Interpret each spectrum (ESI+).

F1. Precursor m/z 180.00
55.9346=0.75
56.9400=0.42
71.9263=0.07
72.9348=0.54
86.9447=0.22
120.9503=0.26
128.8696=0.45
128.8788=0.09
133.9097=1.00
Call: Reads as inorganic or metal-containing ion. tR 19.7 min.

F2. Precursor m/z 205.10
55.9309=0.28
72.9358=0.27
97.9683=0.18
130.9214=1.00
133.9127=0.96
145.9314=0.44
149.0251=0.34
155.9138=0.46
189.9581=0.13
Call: Reads as inorganic or metal-containing ion. A better scan would help confirm this. tR 19.7 min.

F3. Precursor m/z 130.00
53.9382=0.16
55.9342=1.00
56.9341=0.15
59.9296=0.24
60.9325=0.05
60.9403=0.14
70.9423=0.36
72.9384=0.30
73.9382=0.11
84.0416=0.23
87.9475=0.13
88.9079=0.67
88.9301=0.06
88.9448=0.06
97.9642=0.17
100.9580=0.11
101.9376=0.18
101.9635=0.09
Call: Reads as inorganic or metal-containing ion. tR 19.7 min.

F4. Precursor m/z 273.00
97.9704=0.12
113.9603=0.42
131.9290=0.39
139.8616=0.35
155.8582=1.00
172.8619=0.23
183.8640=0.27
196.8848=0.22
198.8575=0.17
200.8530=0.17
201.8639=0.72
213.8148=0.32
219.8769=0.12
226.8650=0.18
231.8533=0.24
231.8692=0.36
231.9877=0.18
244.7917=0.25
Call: Reads as inorganic or metal-containing ion. A better scan would help confirm this. tR 19.7 min.

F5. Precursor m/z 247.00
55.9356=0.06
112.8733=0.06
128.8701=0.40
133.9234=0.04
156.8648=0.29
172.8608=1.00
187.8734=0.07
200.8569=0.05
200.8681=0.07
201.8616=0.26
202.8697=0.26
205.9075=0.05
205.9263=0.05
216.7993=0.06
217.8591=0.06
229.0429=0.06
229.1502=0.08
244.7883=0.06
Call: Reads as inorganic or metal-containing ion. tR 19.7 min.

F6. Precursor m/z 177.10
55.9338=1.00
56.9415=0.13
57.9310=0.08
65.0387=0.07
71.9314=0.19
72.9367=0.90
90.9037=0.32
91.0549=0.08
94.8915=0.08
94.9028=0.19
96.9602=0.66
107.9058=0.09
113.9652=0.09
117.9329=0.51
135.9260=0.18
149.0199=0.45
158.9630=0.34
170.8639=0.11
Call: Reads as inorganic or metal-containing ion. tR 19.7 min.

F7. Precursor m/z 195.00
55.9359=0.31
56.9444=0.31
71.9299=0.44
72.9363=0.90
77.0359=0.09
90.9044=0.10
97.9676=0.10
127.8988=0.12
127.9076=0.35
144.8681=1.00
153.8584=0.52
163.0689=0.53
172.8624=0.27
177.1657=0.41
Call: Reads as inorganic or metal-containing ion. A better scan would help confirm this. tR 19.7 min.

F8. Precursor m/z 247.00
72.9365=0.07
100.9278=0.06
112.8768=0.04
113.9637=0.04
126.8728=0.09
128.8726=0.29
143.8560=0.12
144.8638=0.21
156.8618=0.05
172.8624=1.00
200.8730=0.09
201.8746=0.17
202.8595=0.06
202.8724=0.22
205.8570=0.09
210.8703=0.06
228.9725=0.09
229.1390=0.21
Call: Reads as inorganic or metal-containing ion. A better scan would help confirm this. tR 19.7 min.

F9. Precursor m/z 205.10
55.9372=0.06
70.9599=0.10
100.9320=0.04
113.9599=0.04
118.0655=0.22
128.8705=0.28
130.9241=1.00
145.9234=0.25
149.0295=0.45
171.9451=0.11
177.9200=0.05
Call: Reads as inorganic or metal-containing ion. A better scan would help confirm this. tR 19.7 min.

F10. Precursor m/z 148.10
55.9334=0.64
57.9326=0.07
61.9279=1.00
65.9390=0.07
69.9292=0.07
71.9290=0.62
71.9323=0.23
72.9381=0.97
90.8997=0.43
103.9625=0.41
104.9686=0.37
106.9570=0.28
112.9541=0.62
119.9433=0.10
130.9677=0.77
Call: Reads as inorganic or metal-containing ion. A better scan would help confirm this. tR 19.7 min.

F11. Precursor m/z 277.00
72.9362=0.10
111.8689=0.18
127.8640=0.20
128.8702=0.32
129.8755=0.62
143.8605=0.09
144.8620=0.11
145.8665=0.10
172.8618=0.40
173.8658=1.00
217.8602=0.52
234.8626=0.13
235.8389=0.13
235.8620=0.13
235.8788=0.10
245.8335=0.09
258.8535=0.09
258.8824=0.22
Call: Reads as inorganic or metal-containing ion. tR 19.7 min.

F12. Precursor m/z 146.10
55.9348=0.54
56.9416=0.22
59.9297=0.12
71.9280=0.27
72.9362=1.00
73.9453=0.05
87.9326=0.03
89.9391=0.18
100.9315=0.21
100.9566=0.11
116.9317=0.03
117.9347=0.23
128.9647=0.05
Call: Reads as inorganic or metal-containing ion. tR 19.7 min.

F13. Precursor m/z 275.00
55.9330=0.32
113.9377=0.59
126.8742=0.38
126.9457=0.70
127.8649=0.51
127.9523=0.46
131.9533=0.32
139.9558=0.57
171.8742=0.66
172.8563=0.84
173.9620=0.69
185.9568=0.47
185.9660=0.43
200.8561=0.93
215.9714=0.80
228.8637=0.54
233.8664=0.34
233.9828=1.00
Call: Reads as inorganic or metal-containing ion. A better scan would help confirm this. tR 19.7 min.

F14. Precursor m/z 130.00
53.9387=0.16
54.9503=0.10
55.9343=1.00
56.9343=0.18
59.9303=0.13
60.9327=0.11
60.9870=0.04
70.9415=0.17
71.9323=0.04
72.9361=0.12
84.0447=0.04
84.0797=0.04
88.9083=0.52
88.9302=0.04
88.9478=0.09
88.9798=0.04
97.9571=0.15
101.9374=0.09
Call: Reads as inorganic or metal-containing ion. tR 19.7 min.

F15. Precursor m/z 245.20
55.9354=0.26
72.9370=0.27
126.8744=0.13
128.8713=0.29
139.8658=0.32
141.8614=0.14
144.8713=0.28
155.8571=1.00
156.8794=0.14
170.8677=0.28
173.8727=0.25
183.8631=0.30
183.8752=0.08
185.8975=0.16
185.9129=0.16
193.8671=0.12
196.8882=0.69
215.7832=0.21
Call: Reads as inorganic or metal-containing ion. A better scan would help confirm this. tR 19.7 min.

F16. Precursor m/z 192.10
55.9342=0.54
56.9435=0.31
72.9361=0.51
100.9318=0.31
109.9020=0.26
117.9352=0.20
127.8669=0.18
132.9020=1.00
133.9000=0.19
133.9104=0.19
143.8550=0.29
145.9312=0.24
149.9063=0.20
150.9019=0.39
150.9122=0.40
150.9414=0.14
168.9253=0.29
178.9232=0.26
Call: Reads as inorganic or metal-containing ion. A better scan would help confirm this. tR 19.7 min.

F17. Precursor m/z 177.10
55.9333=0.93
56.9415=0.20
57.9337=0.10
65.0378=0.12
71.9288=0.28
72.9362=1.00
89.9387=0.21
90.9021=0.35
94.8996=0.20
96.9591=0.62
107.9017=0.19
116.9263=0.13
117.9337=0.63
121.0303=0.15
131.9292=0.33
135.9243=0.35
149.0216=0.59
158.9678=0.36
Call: Reads as inorganic or metal-containing ion. A better scan would help confirm this. tR 19.7 min.

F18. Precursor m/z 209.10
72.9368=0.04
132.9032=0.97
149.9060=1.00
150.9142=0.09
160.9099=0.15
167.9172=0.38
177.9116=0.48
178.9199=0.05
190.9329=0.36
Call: Reads as inorganic or metal-containing ion. tR 19.7 min.

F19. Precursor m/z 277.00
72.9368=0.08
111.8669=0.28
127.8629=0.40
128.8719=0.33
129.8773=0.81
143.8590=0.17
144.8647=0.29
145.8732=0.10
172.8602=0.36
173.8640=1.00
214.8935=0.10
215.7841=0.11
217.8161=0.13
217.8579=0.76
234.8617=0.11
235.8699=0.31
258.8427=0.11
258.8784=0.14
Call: Reads as inorganic or metal-containing ion. tR 19.7 min.

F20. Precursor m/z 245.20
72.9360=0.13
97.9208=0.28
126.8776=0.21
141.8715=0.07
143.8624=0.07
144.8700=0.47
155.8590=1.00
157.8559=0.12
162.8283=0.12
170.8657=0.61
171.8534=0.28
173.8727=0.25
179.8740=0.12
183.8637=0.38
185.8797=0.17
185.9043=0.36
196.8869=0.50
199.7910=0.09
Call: Reads as inorganic or metal-containing ion. A better scan would help confirm this. tR 19.7 min.

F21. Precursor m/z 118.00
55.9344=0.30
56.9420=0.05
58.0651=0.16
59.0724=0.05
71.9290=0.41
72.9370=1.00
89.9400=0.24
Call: Reads as inorganic or metal-containing ion. tR 19.7 min.

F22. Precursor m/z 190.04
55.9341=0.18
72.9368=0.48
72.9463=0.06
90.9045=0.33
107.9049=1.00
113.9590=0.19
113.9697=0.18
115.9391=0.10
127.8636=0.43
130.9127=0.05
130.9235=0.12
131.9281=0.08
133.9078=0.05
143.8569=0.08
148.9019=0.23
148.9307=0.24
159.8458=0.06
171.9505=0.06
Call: Reads as inorganic or metal-containing ion. tR 19.7 min.

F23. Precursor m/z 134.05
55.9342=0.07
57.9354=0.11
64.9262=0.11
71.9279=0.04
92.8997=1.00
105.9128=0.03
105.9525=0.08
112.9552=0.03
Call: Reads as inorganic or metal-containing ion. tR 19.7 min.

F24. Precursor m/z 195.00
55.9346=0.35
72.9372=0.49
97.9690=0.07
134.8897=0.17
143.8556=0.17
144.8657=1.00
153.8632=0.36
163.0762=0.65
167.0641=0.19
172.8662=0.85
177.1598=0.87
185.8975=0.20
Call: Reads as inorganic or metal-containing ion. A better scan would help confirm this. tR 19.7 min.

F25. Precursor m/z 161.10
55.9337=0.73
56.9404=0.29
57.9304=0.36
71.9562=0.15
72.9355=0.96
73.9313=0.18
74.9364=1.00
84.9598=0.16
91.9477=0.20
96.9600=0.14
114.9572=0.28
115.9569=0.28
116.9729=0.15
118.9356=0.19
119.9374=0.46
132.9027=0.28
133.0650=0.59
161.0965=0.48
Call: Reads as inorganic or metal-containing ion. A better scan would help confirm this. tR 19.7 min.

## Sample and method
Species: Mus musculus
Instrument: ABI Sciex 5600 TripleTOF
Study design: Mouse serum tryptophan metabolites were measured to test whether their levels depend on AHR and CYP1A1 expression. Serum from wild type, Ahr heterozygous and Ahr knockout mice on chow was compared, and wild type mice with or without PCB126 exposure were also compared.
Genotype: wild type
Treatment: none (chow diet)
Material: serum
Sample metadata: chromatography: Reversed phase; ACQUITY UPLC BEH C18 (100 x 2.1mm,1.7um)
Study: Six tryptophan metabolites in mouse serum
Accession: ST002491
